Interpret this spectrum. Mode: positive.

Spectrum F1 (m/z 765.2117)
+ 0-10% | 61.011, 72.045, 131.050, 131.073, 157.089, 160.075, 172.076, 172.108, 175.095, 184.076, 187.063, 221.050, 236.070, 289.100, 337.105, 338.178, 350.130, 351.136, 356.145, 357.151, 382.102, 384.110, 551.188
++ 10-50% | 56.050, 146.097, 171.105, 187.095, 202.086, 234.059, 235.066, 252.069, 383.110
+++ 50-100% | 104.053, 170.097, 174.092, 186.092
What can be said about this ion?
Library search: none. No formula scored well. Low-mass fragments fit 146.097 C10H12N+, 72.045 C3H6NO+, 56.050 C3H6N+. tR 18.0 min.

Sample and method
Source given for the study: environmental samples
Material: fracking fluid
Method: amino acid targeted analysis
Project: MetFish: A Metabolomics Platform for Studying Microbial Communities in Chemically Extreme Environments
